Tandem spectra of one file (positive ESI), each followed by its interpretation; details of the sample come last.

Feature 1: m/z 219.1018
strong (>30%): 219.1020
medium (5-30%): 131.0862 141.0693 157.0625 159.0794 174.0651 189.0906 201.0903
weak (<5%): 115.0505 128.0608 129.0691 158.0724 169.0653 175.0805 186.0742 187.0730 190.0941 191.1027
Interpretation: Ion C13H15O3+, likely [M+H]+ of C13H14O3; structure open. This scan alone may not settle the call. Confidence 0.77. It comes off at 2.6 min.
Peaks: m/z 129.0691 C10H9+ (loss of C3H6O3) | m/z 131.0862 C10H11+ (loss of C3H4O3) | m/z 141.0693 C11H9+ (loss of C2H6O3) | m/z 158.0724 C11H10O+• | m/z 169.0653 C12H9O+ (loss of CH6O2) | m/z 189.0906 C12H13O2+ (loss of CH2O) | m/z 201.0903 C13H13O2+ (loss of H2O) | m/z 219.1020 precursor

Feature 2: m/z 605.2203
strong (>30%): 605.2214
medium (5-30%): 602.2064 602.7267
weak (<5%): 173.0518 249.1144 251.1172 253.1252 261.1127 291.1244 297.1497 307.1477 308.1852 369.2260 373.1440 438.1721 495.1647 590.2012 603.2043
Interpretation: Composition C28H38NaO13+; not identified further. This scan alone may not settle the call. It comes off at 2.6 min.

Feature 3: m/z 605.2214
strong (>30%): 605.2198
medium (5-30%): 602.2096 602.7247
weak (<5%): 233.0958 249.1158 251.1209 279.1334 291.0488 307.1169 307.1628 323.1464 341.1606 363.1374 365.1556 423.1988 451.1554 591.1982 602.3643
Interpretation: Composition C28H38NaO13+; not identified further. This scan alone may not settle the call. It comes off at 2.6 min.

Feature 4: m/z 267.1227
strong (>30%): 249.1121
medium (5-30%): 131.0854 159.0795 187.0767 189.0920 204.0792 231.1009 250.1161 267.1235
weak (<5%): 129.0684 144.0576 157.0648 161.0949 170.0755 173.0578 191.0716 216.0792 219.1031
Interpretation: Ion C14H19O5+, likely [M+H]+ of C14H18O5; structure open. This scan alone may not settle the call. Confidence 0.91. It comes off at 2.6 min.
Peaks: m/z 131.0854 C10H11+ | m/z 189.0920 C12H13O2+ (loss of C2H6O3) | m/z 231.1009 C14H15O3+ (loss of 2 H2O) | m/z 249.1121 C14H17O4+ (loss of H2O) | m/z 267.1235 precursor

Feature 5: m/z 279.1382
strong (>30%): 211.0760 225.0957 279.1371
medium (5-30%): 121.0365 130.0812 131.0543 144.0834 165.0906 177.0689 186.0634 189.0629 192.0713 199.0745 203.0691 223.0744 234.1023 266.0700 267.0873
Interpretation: Ion formula probably C19H19O2+. It comes off at 2.6 min.

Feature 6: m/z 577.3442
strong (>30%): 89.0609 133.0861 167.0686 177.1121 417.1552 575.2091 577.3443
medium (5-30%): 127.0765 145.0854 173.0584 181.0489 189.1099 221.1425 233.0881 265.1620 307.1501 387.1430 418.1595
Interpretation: Ion formula probably C25H53O14+. This scan alone may not settle the call. It comes off at 2.6 min.

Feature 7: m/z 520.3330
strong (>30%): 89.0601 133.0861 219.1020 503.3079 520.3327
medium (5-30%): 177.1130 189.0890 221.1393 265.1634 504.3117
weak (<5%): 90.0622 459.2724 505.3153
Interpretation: [M+NH4]+ of C22H46O12, probably undecaethylene glycol, OCCOCCOCCOCCOCCOCCOCCOCCOCCOCCOCCO. Likely class: Organooxygen compounds. Confidence 0.84. It comes off at 2.6 min.
Peaks: m/z 89.0601 C4H9O2+ (piece *CCOCCO) | m/z 133.0861 C6H13O3+ (piece *CCOCCOCCO) | m/z 177.1130 C8H17O4+ (piece *CCOCCOCCOCCO) | m/z 219.1020 C13H15O3+ | m/z 221.1393 C10H21O5+ (piece *CCOCCOCCOCCOCCO) | m/z 503.3079 C22H47O12+ (loss of NH3) | m/z 520.3327 precursor
Chance of each structure for C22H46O12 [M+NH4]+: undecaethylene glycol, OCCOCCOCCOCCOCCOCCOCCOCCOCCOCCOCCO: 84% | something else: 16%

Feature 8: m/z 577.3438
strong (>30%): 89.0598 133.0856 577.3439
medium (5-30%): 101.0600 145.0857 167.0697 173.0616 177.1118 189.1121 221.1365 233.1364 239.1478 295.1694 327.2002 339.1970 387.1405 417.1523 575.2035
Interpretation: Ion C25H53O14+, likely [M+H]+ of C25H52O14; structure open. Confidence 0.78. It comes off at 2.6 min.
Peaks: m/z 89.0598 C4H9O2+ | m/z 101.0600 C5H9O2+ | m/z 133.0856 C6H13O3+ | m/z 145.0857 C7H13O3+ | m/z 167.0697 C9H11O3+ | m/z 177.1118 C8H17O4+ | m/z 189.1121 C9H17O4+ | m/z 295.1694 C20H23O2+ | m/z 327.2002 C14H31O8+ | m/z 577.3439 precursor

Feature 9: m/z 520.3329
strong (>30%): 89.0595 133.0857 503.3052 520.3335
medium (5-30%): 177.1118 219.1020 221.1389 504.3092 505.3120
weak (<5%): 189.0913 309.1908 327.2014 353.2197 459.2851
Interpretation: [M+NH4]+ of C22H46O12, probably undecaethylene glycol, OCCOCCOCCOCCOCCOCCOCCOCCOCCOCCOCCO. Likely class: Organooxygen compounds. Confidence 0.86. It comes off at 2.6 min.
Peaks: m/z 89.0595 C4H9O2+ (piece *CCOCCO) | m/z 133.0857 C6H13O3+ (piece *CCOCCOCCO) | m/z 177.1118 C8H17O4+ (piece *CCOCCOCCOCCO) | m/z 219.1020 C13H15O3+ | m/z 221.1389 C10H21O5+ (piece *CCOCCOCCOCCOCCO) | m/z 503.3052 C22H47O12+ (loss of NH3) | m/z 520.3335 precursor
Chance of each structure for C22H46O12 [M+NH4]+: undecaethylene glycol, OCCOCCOCCOCCOCCOCCOCCOCCOCCOCCOCCO: 86% | something else: 14%

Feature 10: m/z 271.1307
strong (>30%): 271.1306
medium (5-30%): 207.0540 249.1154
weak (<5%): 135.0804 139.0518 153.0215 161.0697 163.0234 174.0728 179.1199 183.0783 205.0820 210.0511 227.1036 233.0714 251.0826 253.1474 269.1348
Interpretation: Ion formula probably C15H20NaO3+. This scan alone may not settle the call. It comes off at 2.6 min.

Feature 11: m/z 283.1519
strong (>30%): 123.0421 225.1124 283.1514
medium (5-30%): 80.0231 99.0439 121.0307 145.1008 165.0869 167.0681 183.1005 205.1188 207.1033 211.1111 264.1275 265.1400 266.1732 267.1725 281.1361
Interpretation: Low-mass fragments fit 145.1008 C11H13+. No confident formula. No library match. It comes off at 2.7 min.

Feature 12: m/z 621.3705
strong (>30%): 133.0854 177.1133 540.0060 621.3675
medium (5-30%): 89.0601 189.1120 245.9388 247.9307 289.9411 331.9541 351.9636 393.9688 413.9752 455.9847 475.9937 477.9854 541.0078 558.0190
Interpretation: Ion C27H57O15+, likely [M+H]+ of C27H56O15; structure open. It comes off at 2.7 min.

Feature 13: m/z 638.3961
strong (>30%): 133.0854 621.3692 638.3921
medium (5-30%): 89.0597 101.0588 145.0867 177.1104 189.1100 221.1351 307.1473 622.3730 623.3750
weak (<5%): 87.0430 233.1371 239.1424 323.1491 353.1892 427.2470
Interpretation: Neutral losses: NH3 to 621.3692. Low-mass fragments fit 145.0867 C7H13O3+, 89.0597 C4H9O2+. Commonly read as 89.0597 (polyethylene glycol unit), though other structures fit. No confident formula. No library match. It comes off at 2.7 min.

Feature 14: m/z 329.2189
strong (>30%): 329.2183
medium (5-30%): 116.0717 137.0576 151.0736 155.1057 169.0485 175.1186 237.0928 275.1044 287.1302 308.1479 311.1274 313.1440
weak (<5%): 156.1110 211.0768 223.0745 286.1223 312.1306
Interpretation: Composition C15H29N4O4+; not identified further. This scan alone may not settle the call. It comes off at 2.7 min.

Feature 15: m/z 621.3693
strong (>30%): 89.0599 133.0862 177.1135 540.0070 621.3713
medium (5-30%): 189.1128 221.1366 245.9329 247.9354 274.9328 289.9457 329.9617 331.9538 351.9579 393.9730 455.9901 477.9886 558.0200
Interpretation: [M+H]+ of C27H56O15; a weak lead is OCCOCCOCCOCCOCCOCCOCCOCCOCCOCCOCCOCOCCOCCO or something close to it. It comes off at 2.7 min.
